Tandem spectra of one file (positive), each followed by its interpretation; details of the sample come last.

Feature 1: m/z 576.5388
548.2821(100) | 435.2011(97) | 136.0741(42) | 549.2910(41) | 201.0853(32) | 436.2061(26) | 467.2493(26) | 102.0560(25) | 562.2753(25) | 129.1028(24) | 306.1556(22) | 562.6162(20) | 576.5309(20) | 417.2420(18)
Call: Low-mass fragments fit 129.1028 C6H13N2O+. No formula scored well. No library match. Retention time: 3.5 min.

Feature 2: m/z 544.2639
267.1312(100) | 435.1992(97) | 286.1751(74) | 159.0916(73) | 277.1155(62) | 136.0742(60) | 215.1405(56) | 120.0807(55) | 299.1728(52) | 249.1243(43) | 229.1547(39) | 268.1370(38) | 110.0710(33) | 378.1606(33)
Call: Low-mass fragments fit 159.0916 C10H11N2+, 120.0807 C8H10N+, 110.0710 C5H8N3+. Commonly read as 159.0916 (tryptophan immonium), 120.0807 (phenylalanine immonium), 110.0710 (histidine immonium), though other structures fit. No formula scored well. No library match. Retention time: 3.5 min.

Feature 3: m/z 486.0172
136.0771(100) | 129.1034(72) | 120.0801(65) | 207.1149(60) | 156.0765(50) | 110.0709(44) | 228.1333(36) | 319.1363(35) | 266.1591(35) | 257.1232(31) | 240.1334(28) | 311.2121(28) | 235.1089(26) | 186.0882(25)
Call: Low-mass fragments fit 156.0765 C6H10N3O2+, 120.0801 C8H10N+, 110.0709 C5H8N3+. Commonly read as 120.0801 (phenylalanine immonium), 110.0709 (histidine immonium), though other structures fit. No formula scored well. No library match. Retention time: 3.6 min.

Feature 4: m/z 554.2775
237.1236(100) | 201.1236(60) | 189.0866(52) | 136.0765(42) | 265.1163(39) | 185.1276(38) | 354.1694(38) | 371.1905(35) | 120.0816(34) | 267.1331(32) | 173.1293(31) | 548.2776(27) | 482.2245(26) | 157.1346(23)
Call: No formula scored well. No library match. Retention time: 3.4 min.

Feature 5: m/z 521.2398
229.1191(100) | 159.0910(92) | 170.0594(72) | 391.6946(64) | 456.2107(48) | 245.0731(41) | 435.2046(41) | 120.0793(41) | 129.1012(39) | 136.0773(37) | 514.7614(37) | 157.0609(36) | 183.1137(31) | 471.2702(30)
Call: Low-mass fragments fit 159.0910 C10H11N2+, 157.0609 C6H9N2O3+. Commonly read as 159.0910 (tryptophan immonium), though other structures fit. No formula scored well. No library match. Retention time: 3.4 min.

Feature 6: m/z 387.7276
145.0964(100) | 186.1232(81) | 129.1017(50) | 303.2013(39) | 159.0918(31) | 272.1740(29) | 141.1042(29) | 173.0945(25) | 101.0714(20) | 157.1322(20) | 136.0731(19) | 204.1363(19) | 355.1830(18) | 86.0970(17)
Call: Low-mass fragments fit 159.0918 C10H11N2+, 145.0964 C6H13N2O2+, 101.0714 C4H9N2O+, 86.0970 C5H12N+. Commonly read as 159.0918 (tryptophan immonium), 86.0970 (leucine or isoleucine immonium), though other structures fit. No formula scored well. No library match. Retention time: 3.6 min.

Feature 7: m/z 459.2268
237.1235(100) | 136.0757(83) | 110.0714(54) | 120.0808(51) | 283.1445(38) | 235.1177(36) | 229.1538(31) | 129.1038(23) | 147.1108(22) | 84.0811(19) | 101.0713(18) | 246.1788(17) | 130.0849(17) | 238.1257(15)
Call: Low-mass fragments fit 136.0757 C8H10NO+, 120.0808 C8H10N+, 101.0713 C4H9N2O+, 84.0811 C5H10N+. Commonly read as 136.0757 (tyrosine immonium), 120.0808 (phenylalanine immonium), 84.0811 (lysine or pipecolate immonium), though other structures fit. No formula scored well. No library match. Retention time: 3.6 min.

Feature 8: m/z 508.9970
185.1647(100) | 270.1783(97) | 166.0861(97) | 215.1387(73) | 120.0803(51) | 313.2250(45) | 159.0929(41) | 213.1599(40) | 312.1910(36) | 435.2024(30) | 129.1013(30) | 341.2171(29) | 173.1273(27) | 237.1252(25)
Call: Low-mass fragments fit 120.0803 C8H10N+. Commonly read as 120.0803 (phenylalanine immonium), though other structures fit. No formula scored well. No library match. Retention time: 3.6 min.

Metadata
Organism or sample type: Homo sapiens
Acquired on: maXis
Preparation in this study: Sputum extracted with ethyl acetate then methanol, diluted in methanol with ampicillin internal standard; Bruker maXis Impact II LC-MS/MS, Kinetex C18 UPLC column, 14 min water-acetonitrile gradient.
Sample: clinical group: cystic fibrosis; method: Bruker maXis Impact II, C18 reversed-phase LC-MS/MS; extract: ethyl acetate and methanol; material: sputum
Data set: Longitudinal CF Sputum Samples
MassIVE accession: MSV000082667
